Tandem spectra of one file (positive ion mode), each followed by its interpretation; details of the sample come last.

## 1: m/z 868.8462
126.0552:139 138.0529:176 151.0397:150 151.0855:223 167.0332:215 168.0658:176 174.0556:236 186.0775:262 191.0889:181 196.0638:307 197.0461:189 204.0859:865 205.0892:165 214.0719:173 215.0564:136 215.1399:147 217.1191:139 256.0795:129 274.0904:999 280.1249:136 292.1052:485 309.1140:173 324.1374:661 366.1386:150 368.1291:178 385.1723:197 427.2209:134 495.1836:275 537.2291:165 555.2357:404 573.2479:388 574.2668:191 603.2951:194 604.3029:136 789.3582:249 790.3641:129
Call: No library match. No formula scored well. By mass alone: 168.0658 C8H10NO3+, 126.0552 C6H8NO2+. Eluted at 1.5 min.

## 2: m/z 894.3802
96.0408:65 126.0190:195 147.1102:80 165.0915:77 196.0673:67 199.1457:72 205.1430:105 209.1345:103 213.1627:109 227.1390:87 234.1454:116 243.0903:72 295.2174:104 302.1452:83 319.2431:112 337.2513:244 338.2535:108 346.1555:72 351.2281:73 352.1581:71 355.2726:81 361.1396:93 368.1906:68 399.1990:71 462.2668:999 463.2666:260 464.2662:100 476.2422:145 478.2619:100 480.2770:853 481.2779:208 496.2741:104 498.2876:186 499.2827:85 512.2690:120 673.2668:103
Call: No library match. No formula scored well. By mass alone: 165.0915 C10H13O2+, 126.0190 C5H4NO3+. Eluted at 2.1 min.

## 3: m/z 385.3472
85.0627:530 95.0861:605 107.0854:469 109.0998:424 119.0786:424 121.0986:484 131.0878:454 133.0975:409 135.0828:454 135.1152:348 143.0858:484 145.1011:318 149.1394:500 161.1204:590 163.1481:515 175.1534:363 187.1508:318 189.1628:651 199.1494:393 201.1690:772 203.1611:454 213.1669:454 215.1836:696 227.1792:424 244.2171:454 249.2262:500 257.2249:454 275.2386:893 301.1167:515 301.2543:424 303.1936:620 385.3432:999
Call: The ion is C27H45O+. A better scan would help confirm this. Eluted at 4.5 min.

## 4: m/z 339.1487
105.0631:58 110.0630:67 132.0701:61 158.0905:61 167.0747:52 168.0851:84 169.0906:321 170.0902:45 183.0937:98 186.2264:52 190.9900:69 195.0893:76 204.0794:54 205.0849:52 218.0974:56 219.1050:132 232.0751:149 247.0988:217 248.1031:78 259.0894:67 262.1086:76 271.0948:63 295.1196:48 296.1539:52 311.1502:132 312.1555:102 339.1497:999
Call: Tentative composition C23H19N2O+. Eluted at 4.7 min.

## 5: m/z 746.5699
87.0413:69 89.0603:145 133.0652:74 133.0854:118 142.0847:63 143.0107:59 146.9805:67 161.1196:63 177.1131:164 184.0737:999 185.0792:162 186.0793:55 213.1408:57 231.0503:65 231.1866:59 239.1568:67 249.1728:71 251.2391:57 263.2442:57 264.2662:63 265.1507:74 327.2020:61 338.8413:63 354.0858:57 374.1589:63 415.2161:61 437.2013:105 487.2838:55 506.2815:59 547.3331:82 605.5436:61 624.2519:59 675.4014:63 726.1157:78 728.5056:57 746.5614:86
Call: Tentative composition C41H81NO8P+. Likely class: Glycerophospholipids. Eluted at 4.7 min.
Annotated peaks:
  133.0652: C9H9O+
  143.0107: C2H8O5P+
  184.0737: C5H15NO4P+
  746.5614: precursor

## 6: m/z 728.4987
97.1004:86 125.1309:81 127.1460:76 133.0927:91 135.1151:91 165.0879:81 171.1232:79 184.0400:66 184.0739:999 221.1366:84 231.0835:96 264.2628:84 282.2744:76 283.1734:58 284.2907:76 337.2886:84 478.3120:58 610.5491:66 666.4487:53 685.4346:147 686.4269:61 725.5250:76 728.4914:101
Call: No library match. No formula scored well. By mass alone: 171.1232 C7H15N4O+, 97.1004 C7H13+. Eluted at 6.6 min.

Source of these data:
Organism or sample type: Mus musculus
Mass spectrometer: impact
Study design: Fecal metabolomics of ApoE knockout mice kept under normal oxygen or hypoxia, with some animals also given antibiotics. The design tests how hypoxia and antibiotic treatment change the fecal metabolome.
Sample: genotype: ApoE knockout; material: feces
Title: ApoE-Knockout Mice Hypoxia Antibiotics
Tags: Fecal, Mouse, Hypoxia
